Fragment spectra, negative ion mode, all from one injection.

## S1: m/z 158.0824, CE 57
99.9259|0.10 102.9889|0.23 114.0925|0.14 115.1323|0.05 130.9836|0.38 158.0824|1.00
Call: Likely formula C7H13NO3 ([M-H]-, ion C7H12NO3-). Retention 10.5 min.

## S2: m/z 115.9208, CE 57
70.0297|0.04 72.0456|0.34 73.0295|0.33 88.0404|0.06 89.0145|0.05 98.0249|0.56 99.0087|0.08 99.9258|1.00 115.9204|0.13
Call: No confident formula. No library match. The spectrum may be mixed. Retention 10.5 min.

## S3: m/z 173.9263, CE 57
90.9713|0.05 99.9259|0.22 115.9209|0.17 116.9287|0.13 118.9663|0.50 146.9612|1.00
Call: Reads as inorganic or metal-containing ion. Estimated probability 0.80. Retention 10.5 min.

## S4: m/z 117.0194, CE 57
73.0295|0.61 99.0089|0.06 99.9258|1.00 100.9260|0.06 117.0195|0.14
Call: [M-H]- of C4H6O4, probably Succinic acid, O=C(O)CCC(=O)O. The spectrum may be mixed. Retention 10.5 min.

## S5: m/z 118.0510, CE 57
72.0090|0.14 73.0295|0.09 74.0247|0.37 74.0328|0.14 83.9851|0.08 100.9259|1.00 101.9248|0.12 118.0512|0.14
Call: No confident formula. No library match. The spectrum may be mixed. Retention 10.5 min.

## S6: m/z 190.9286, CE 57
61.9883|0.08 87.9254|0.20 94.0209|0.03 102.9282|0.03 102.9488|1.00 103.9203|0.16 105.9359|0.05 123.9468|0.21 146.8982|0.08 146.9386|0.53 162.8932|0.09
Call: Reads as inorganic or metal-containing ion. Estimated probability 0.80. Retention 10.5 min.

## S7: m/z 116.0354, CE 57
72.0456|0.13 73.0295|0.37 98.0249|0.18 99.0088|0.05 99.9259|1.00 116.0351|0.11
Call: The ion is C4H6NO3-. Some main peaks are unassigned, so the spectrum may be mixed. The spectrum may be mixed. Retention 10.5 min.

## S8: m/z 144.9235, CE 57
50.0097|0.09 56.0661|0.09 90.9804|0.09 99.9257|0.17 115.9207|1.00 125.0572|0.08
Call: Reads as inorganic or metal-containing ion. This scan alone may not settle the call. Estimated probability 0.78. Retention 10.5 min.

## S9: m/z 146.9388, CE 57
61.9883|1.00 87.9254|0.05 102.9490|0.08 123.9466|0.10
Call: Reads as inorganic or metal-containing ion. Estimated probability 0.80. The spectrum may be mixed. Retention 10.5 min.

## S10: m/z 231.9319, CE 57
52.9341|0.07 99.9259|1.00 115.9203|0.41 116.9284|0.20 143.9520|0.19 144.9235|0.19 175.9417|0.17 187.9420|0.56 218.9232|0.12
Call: Reads as inorganic or metal-containing ion. Estimated probability 0.80. Retention 10.5 min.

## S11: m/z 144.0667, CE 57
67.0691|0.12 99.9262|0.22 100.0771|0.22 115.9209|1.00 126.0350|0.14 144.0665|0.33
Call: Ion formula probably C6H10NO3-. Some main peaks are unassigned, so the spectrum may be mixed. Retention 10.6 min.

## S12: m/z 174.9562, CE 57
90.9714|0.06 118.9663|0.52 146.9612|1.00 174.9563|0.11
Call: Reads as calcium adduct ion (CaC3H3O6-). Estimated probability 0.89. Retention 10.6 min.

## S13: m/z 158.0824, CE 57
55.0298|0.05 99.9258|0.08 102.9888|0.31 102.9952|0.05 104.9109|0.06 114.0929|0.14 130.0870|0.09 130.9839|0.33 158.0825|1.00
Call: Likely formula C7H13NO3 ([M-H]-, ion C7H12NO3-). Retention 10.6 min.

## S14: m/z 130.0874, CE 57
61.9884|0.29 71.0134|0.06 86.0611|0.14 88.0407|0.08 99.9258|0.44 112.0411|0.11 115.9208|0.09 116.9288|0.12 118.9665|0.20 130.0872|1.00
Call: The ion is C6H12NO2-. Some main peaks are unassigned, so the spectrum may be mixed. Retention 10.6 min.

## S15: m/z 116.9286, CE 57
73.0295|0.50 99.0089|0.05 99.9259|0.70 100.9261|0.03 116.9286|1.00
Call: No confident formula. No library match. The spectrum may be mixed. Retention 10.6 min.

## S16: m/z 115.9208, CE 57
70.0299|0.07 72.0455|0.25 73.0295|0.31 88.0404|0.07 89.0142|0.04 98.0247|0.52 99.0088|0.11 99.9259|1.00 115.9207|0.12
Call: No confident formula. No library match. The spectrum may be mixed. Retention 10.6 min.

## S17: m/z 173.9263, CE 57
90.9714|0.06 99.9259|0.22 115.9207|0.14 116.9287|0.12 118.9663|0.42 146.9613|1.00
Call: Reads as inorganic or metal-containing ion. Estimated probability 0.80. Retention 10.6 min.

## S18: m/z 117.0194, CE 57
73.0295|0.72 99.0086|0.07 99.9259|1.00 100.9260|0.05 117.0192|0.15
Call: [M-H]- of C4H6O4, probably Succinic acid, O=C(O)CCC(=O)O. The spectrum may be mixed. Retention 10.6 min.

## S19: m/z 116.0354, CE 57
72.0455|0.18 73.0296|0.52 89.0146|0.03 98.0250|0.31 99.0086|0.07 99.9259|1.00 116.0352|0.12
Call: The ion is C4H6NO3-. Estimated probability 1.00. The spectrum may be mixed. Retention 10.6 min.
Peak formulas, by exact mass: 116.0352 C4H6NO3- (precursor); 99.0086 C4H3O3- loss of NH3; 98.0250 C4H4NO2- loss of H2O; 73.0296 C3H5O2- loss of HNCO; 72.0455 C3H6NO- loss of CO2

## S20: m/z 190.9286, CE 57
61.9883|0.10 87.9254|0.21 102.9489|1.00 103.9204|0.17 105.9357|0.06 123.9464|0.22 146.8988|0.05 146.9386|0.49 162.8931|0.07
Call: Reads as inorganic or metal-containing ion. Estimated probability 0.80. Retention 10.6 min.

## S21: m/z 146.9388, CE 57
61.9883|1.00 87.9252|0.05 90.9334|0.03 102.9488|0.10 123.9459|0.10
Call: Reads as inorganic or metal-containing ion. Estimated probability 0.80. The spectrum may be mixed. Retention 10.6 min.

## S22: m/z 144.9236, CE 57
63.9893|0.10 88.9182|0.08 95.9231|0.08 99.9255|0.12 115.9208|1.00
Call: Reads as inorganic or metal-containing ion. Estimated probability 0.80. Retention 10.6 min.

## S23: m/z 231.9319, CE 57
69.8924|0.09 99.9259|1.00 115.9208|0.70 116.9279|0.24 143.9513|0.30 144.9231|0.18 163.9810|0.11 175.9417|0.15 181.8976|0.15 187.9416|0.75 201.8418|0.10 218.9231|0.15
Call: Reads as inorganic or metal-containing ion. Estimated probability 0.80. Retention 10.6 min.

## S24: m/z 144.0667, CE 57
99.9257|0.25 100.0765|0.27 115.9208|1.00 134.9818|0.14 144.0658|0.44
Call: Ion formula probably C6H10NO3-. Some main peaks are unassigned, so the spectrum may be mixed. Retention 10.6 min.

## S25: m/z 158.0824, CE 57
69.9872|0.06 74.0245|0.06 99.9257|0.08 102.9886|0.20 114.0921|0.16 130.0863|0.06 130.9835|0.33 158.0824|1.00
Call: Likely formula C7H13NO3 ([M-H]-, ion C7H12NO3-). Retention 10.6 min.

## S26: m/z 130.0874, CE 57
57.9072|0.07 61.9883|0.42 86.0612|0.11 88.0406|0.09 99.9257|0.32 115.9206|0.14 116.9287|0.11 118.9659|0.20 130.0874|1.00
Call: Ion formula probably C6H12NO2-. Some main peaks are unassigned, so the spectrum may be mixed. Retention 10.7 min.

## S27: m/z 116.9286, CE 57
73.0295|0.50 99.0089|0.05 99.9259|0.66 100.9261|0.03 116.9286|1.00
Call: No confident formula. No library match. The spectrum may be mixed. Retention 10.7 min.

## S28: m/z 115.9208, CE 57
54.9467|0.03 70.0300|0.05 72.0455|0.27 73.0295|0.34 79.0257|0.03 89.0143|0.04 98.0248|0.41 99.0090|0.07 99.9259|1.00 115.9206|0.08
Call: No confident formula. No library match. The spectrum may be mixed. Retention 10.7 min.

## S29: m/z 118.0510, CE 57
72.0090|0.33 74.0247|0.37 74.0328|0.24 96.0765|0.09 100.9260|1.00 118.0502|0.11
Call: Neutral losses: C2H6O to 72.0090. No confident formula. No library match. The spectrum may be mixed. Retention 10.7 min.

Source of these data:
Organism listed for the study: Eggerthella lenta
MS platform: Thermo Q Exactive HF hybrid Orbitrap
Sample metadata: material: Bacterial culture supernatant; sample: HR_c_TP4i_3; arg group: HR; strain: c; time point: TP4
Title: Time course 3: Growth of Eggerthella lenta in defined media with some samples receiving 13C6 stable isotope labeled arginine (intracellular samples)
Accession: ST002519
